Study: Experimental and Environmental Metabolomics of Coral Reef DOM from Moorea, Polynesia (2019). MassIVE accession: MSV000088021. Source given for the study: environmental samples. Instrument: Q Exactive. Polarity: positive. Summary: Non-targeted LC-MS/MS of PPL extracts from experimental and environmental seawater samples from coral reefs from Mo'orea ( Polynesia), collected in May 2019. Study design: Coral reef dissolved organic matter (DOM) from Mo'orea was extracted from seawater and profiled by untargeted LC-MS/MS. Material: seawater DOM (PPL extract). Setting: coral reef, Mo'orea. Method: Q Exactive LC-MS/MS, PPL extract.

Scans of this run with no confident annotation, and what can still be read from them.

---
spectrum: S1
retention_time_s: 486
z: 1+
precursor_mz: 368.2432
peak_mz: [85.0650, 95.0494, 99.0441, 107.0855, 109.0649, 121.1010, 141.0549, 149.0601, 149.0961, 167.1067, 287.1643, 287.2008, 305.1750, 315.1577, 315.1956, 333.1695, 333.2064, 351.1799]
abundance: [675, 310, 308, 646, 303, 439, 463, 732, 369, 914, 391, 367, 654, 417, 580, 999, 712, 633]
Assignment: Ion formula C20H34NO5+; adduct and structure open. Estimated probability 1.00.
Annotated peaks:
  85.0650 C5H9O+
  95.0494 C6H7O+
  99.0441 C5H7O2+
  107.0855 C8H11+
  109.0649 C7H9O+
  121.1010 C9H13+
  141.0549 C7H9O3+
  149.0601 C9H9O2+
  149.0961 C10H13O+
  167.1067 C10H15O2+
  287.1643 C18H23O3+ (C2H11NO2 lost)
  287.2008 C19H27O2+ (CH7NO3 lost)
  305.1750 C18H25O4+ (C2H9NO lost)
  315.1956 C20H27O3+ (2 H2O + NH3 lost)
  333.2064 C20H29O4+ (H2O + NH3 lost)

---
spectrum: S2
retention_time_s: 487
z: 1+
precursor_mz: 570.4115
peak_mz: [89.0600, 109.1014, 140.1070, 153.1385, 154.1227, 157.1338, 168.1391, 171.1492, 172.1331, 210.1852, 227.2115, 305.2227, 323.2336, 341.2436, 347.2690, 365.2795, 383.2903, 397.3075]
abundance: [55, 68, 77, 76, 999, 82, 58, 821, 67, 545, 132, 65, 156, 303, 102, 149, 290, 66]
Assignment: Best ion formula, uncertain: C30H56N3O7+. Estimated probability 0.75.
Annotated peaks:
  109.1014 C8H13+
  140.1070 C8H14NO+
  153.1385 C9H17N2+
  154.1227 C9H16NO+
  157.1338 C8H17N2O+
  168.1391 C10H18NO+
  171.1492 C9H19N2O+
  172.1331 C9H18NO2+
  210.1852 C13H24NO+
  227.2115 C13H27N2O+
  305.2227 C18H29N2O2+
  323.2336 C18H31N2O3+
  341.2436 C18H33N2O4+
  347.2690 C21H35N2O2+
  365.2795 C21H37N2O3+
  383.2903 C21H39N2O4+
  397.3075 C22H41N2O4+

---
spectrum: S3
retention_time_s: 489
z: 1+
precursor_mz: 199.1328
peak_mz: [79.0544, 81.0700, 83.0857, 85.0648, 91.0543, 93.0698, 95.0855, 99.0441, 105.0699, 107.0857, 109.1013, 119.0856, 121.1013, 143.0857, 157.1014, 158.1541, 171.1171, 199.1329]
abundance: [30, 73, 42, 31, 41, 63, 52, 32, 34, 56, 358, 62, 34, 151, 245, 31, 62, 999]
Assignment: Ion C11H19O3+, likely [M+H]+ of C11H18O3; structure open. Estimated probability 0.89.
Annotated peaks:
  79.0544 C6H7+
  81.0700 C6H9+
  83.0857 C6H11+
  85.0648 C5H9O+
  91.0543 C7H7+
  93.0698 C7H9+
  95.0855 C7H11+
  99.0441 C5H7O2+
  105.0699 C8H9+ (C3H10O3 lost)
  107.0857 C8H11+ (C3H8O3 lost)
  109.1013 C8H13+ (C3H6O3 lost)
  119.0856 C9H11+ (C2H8O3 lost)
  121.1013 C9H13+ (C2H6O3 lost)
  199.1329 precursor

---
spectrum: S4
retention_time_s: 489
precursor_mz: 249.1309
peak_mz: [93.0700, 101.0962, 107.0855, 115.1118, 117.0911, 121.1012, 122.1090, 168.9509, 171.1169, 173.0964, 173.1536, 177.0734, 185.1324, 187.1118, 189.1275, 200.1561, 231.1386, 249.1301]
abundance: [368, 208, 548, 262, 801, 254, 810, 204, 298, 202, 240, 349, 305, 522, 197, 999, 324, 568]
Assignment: Best ion formula, uncertain: C15H21OS+. A better scan would help confirm this. Estimated probability 0.87.
Annotated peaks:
  93.0700 C7H9+
  101.0962 C6H13O+
  107.0855 C8H11+
  115.1118 C7H15O+
  121.1012 C9H13+
  171.1169 C13H15+ (C2H6OS lost)
  173.0964 C12H13O+ (C3H8S lost)
  177.0734 C11H13S+ (C4H8O lost)
  185.1324 C14H17+ (CH4OS lost)
  187.1118 C13H15O+ (C2H6S lost)
  189.1275 C13H17O+ (C2H4S lost)
  200.1561 C15H20+•
  249.1301 precursor

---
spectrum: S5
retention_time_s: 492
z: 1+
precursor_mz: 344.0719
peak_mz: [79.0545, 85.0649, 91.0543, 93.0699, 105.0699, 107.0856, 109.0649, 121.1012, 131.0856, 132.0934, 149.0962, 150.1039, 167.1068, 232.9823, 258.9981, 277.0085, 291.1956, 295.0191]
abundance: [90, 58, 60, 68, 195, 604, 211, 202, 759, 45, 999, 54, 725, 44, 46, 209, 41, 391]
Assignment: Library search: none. Tentative formulas, best first: C15H19ClNO4S+ 0.16. Low-mass fragments fit 131.0856 C10H11+, 121.1012 C9H13+, 109.0649 C7H9O+, 107.0856 C8H11+, 105.0699 C8H9+, 93.0699 C7H9+, 91.0543 C7H7+, 85.0649 C5H9O+, 79.0545 C6H7+.

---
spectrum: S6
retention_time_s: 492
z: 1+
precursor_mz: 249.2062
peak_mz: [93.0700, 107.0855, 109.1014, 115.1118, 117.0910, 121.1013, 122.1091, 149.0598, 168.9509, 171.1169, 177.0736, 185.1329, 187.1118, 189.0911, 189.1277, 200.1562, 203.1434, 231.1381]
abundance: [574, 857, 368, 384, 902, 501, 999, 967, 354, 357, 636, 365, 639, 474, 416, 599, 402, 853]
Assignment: Best ion formula, uncertain: C13H29O4+.

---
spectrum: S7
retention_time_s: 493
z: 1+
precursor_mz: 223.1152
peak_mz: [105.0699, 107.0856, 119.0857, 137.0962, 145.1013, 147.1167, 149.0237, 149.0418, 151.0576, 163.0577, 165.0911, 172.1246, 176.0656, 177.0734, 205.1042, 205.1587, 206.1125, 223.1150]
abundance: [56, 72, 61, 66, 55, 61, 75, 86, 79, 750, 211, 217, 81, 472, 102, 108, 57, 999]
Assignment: Ion C13H19OS+, likely [M+H]+ of C13H18OS; structure open. Estimated probability 0.84.
Annotated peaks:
  105.0699 C8H9+
  107.0856 C8H11+
  119.0857 C9H11+
  137.0962 C9H13O+ (C4H6S lost)
  145.1013 C11H13+ (C2H6OS lost)
  147.1167 C11H15+ (C2H4OS lost)
  149.0418 C9H9S+ (C4H10O lost)
  151.0576 C9H11S+ (C4H8O lost)
  163.0577 C10H11S+ (C3H8O lost)
  172.1246 C13H16+•
  176.0656 C11H12S+•
  177.0734 C11H13S+ (C2H6O lost)
  205.1042 C13H17S+ (H2O lost)
  223.1150 precursor

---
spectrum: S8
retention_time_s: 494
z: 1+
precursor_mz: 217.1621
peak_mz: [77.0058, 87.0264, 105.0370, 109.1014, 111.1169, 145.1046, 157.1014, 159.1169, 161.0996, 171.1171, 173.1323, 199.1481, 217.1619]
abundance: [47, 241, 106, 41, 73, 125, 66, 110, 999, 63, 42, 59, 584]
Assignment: Best ion formula, uncertain: C12H25OS+. Another ion of the same compound would help confirm this. Estimated probability 0.88.
Annotated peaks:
  77.0058 C2H5OS+
  87.0264 C4H7S+
  105.0370 C4H9OS+
  109.1014 C8H13+
  111.1169 C8H15+
  145.1046 C8H17S+ (C4H8O lost)
  161.0996 C8H17OS+ (C4H8 lost)
  217.1619 precursor

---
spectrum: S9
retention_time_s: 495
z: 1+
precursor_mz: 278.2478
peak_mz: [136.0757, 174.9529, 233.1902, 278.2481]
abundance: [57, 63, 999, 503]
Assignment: Ion formula C18H32NO+; adduct and structure open. A better scan would help confirm this. Estimated probability 0.97.
Annotated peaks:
  136.0757 C8H10NO+
  233.1902 C16H25O+ (C2H7N lost)
  278.2481 precursor

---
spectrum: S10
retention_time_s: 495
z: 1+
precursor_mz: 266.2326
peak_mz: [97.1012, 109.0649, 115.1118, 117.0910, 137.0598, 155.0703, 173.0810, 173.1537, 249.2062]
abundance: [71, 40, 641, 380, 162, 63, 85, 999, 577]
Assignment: [M+NH4]+ of C13H28O4; best candidate, uncertain: Tri(propylene glycol) butyl ether, CCCCOCC(C)OCC(C)OCC(C)O. Class: Organooxygen compounds. Estimated probability 0.70.
Possible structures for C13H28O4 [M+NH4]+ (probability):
  Tri(propylene glycol) butyl ether, CCCCOCC(C)OCC(C)OCC(C)O (70%)
  3-[3-(3-butoxypropoxy)propoxy]propan-1-ol, CCCCOCCCOCCCOCCCO (8%)
  none of these (22%)
Annotated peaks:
  97.1012 C7H13+
  109.0649 C7H9O+
  115.1118 C7H15O+
  117.0910 C6H13O2+
  173.1537 C10H21O2+ (C3H11NO2 lost)
  249.2062 C13H29O4+ (NH3 lost)

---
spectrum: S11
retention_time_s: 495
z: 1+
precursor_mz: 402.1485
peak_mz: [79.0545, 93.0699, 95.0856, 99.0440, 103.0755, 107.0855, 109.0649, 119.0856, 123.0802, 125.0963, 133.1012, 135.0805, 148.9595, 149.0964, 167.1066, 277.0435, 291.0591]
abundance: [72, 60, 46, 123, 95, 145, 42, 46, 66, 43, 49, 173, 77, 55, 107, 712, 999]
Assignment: Best ion formula, uncertain: C15H33BrNO6+. Estimated probability 0.80.
Annotated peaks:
  79.0545 C6H7+
  93.0699 C7H9+
  95.0856 C7H11+
  99.0440 C5H7O2+
  103.0755 C5H11O2+
  107.0855 C8H11+
  109.0649 C7H9O+
  119.0856 C9H11+
  123.0802 C8H11O+
  125.0963 C8H13O+
  133.1012 C10H13+
  135.0805 C9H11O+
  148.9595 C4H6BrO+
  149.0964 C10H13O+
  167.1066 C10H15O2+
  291.0591 C12H20BrO3+

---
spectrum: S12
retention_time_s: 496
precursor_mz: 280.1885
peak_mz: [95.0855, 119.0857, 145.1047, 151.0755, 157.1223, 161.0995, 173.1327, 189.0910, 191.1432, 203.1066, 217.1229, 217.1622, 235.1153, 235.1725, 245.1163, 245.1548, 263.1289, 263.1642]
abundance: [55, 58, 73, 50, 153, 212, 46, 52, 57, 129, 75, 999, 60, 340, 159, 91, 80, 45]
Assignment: Ion formula C14H27NNaO3+; adduct and structure open. Another ion of the same compound would help confirm this.

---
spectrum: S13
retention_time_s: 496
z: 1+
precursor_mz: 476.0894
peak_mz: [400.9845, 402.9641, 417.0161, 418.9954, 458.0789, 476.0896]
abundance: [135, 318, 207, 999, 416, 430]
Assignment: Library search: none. No formula scored well. Precursor loses H2O to 458.0789, C3H9N to 417.0161.

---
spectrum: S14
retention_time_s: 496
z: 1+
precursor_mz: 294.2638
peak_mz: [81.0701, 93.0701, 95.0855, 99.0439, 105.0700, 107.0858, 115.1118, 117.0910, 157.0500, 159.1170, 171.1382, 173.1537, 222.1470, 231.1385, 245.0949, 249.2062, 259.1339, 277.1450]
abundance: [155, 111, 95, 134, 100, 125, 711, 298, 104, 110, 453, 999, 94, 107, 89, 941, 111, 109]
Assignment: Ion C15H36NO4+, likely [M+NH4]+ of C15H32O4; structure open. Estimated probability 0.87.
Annotated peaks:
  81.0701 C6H9+
  93.0701 C7H9+
  95.0855 C7H11+
  99.0439 C5H7O2+
  105.0700 C8H9+
  107.0858 C8H11+
  115.1118 C7H15O+
  117.0910 C6H13O2+
  249.2062 C13H29O4+ (C2H7N lost)

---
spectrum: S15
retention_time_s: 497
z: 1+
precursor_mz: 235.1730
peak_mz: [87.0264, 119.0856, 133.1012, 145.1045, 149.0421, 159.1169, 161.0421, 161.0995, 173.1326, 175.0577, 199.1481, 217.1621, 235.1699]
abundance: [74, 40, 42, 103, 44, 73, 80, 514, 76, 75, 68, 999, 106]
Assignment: Ion C12H27O2S+, likely [M+H]+ of C12H26O2S; structure open. Estimated probability 0.72.
Annotated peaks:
  87.0264 C4H7S+
  145.1045 C8H17S+ (C4H10O2 lost)
  161.0995 C8H17OS+ (C4H10O lost)
  217.1621 C12H25OS+ (H2O lost)

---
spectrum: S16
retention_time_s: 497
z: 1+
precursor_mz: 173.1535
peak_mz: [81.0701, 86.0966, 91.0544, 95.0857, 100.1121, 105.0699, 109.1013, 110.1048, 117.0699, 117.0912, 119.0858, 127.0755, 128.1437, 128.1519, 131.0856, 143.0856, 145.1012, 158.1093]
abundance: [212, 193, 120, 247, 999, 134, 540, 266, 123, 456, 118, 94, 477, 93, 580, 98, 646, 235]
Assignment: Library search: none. No formula scored well. Precursor loses C4H8 to 117.0912. Low-mass fragments fit 128.1437 C8H18N+, 117.0912 C6H13O2+, 100.1121 C6H14N+.

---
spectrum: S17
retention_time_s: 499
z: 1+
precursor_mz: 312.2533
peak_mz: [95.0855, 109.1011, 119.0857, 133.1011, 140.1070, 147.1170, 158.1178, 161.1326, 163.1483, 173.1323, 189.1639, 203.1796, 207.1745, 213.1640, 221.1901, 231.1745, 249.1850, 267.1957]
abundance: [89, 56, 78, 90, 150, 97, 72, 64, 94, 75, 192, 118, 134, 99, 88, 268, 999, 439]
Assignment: Ion C18H34NO3+, likely [M+NH4]+ of C18H30O3; structure open. Estimated probability 0.88.
Annotated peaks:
  95.0855 C7H11+
  109.1011 C8H13+
  119.0857 C9H11+
  133.1011 C10H13+
  147.1170 C11H15+
  158.1178 C8H16NO2+
  161.1326 C12H17+
  163.1483 C12H19+
  203.1796 C15H23+
  207.1745 C14H23O+
  213.1640 C16H21+ (C2H13NO3 lost)
  221.1901 C15H25O+ (C3H9NO2 lost)
  231.1745 C16H23O+ (C2H11NO2 lost)
  249.1850 C16H25O2+ (C2H9NO lost)
  267.1957 C16H27O3+ (C2H7N lost)

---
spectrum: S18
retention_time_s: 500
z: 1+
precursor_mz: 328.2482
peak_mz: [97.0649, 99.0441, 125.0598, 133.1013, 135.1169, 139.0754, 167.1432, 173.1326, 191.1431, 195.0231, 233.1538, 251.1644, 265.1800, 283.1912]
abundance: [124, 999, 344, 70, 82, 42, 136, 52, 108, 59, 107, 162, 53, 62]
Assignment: Ion formula C18H34NO4+; adduct and structure open. A better scan would help confirm this. Estimated probability 0.95.
Annotated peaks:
  97.0649 C6H9O+
  99.0441 C5H7O2+
  125.0598 C7H9O2+
  133.1013 C10H13+
  135.1169 C10H15+
  139.0754 C8H11O2+
  167.1432 C11H19O+
  173.1326 C13H17+
  233.1538 C15H21O2+ (C3H13NO2 lost)
  251.1644 C15H23O3+ (C3H11NO lost)
  265.1800 C16H25O3+ (C2H9NO lost)
  283.1912 C16H27O4+ (C2H7N lost)

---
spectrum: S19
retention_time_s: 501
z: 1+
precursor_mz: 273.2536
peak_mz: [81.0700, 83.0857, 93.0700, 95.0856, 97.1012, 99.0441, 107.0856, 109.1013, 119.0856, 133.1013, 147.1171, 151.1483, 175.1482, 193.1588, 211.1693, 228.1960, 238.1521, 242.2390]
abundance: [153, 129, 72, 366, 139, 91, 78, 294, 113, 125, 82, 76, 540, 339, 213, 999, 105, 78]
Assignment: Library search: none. Tentative formulas, best first: C15H33N2O2+ 0.14. Precursor loses C2H7N to 228.1960. Low-mass fragments fit 151.1483 C11H19+, 109.1013 C8H13+, 97.1012 C7H13+, 95.0856 C7H11+, 83.0857 C6H11+, 81.0700 C6H9+.

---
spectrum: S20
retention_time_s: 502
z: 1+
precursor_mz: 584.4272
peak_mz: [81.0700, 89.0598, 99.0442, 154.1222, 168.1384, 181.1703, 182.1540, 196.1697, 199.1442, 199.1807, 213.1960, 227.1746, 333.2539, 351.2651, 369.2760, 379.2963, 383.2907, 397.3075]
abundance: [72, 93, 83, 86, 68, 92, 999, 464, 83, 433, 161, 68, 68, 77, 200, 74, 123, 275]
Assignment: Best ion formula, uncertain: C31H58N3O7+. Another ion of the same compound would help confirm this. Estimated probability 0.64.
Annotated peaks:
  81.0700 C6H9+
  99.0442 C5H7O2+
  154.1222 C9H16NO+
  168.1384 C10H18NO+
  181.1703 C11H21N2+
  182.1540 C11H20NO+
  196.1697 C12H22NO+
  199.1442 C10H19N2O2+
  199.1807 C11H23N2O+
  213.1960 C12H25N2O+
  227.1746 C12H23N2O2+
  333.2539 C20H33N2O2+
  351.2651 C20H35N2O3+
  369.2760 C20H37N2O4+
  379.2963 C22H39N2O3+
  383.2907 C21H39N2O4+
  397.3075 C22H41N2O4+

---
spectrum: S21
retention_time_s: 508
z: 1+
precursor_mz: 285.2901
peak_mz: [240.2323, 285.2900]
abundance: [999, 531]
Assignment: [M+H]+ of C17H36N2O; probably N-[3-(Dimethylamino)propyl]dodecanamide, CCCCCCCCCCCC(=O)NCCCN(C)C or a near isomer. Class: Fatty Acyls. Estimated probability 0.88.
Possible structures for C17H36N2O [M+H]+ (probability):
  N-[3-(Dimethylamino)propyl]dodecanamide, CCCCCCCCCCCC(=O)NCCCN(C)C (88%)
  none of these (12%)
Annotated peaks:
  240.2323 C15H30NO+ (C2H7N lost)
  285.2900 precursor

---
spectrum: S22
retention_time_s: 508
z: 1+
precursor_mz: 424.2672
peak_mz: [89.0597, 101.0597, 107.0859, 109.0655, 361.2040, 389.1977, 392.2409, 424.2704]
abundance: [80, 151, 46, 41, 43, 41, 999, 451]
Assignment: Best ion formula, uncertain: C21H39NNaO6+. Estimated probability 0.64.
Annotated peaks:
  101.0597 C5H9O2+
  107.0859 C8H11+
  109.0655 C7H9O+
  392.2409 C20H35NNaO5+ (CH4O lost)
  424.2704 precursor

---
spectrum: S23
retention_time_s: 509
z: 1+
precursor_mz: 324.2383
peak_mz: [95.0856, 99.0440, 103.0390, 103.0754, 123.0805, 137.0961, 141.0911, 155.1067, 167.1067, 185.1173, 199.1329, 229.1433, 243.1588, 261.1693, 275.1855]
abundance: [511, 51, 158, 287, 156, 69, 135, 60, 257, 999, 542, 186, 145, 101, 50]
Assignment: Ion C15H34NO6+, likely [M+NH4]+ of C15H30O6; structure open. Estimated probability 0.90.
Annotated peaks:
  95.0856 C7H11+
  99.0440 C5H7O2+
  103.0390 C4H7O3+
  103.0754 C5H11O2+
  123.0805 C8H11O+
  137.0961 C9H13O+
  141.0911 C8H13O2+
  155.1067 C9H15O2+
  167.1067 C10H15O2+
  229.1433 C12H21O4+ (C3H13NO2 lost)
  243.1588 C13H23O4+ (C2H11NO2 lost)
  261.1693 C13H25O5+ (C2H9NO lost)
  275.1855 C14H27O5+ (CH7NO lost)

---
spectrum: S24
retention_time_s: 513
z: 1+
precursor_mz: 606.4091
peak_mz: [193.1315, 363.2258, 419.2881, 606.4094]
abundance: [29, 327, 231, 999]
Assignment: Best ion formula, uncertain: C31H57N3NaO7+. Estimated probability 0.74.
Annotated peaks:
  193.1315 C9H18N2NaO+
  363.2258 C18H32N2NaO4+
  419.2881 C22H40N2NaO4+
  606.4094 precursor

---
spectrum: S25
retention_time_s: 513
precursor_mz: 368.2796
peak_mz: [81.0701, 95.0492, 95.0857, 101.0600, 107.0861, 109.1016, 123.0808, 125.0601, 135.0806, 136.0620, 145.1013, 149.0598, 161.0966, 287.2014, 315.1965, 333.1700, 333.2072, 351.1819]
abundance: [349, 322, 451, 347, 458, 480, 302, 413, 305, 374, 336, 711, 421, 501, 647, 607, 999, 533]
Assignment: Ion C21H38NO4+, likely [M+NH4]+ of C21H34O4; structure open. Estimated probability 0.76.
Annotated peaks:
  81.0701 C6H9+
  95.0492 C6H7O+
  95.0857 C7H11+
  101.0600 C5H9O2+
  107.0861 C8H11+
  109.1016 C8H13+
  123.0808 C8H11O+
  125.0601 C7H9O2+
  135.0806 C9H11O+
  145.1013 C11H13+
  149.0598 C9H9O2+
  161.0966 C11H13O+
  287.2014 C19H27O2+ (C2H11NO2 lost)
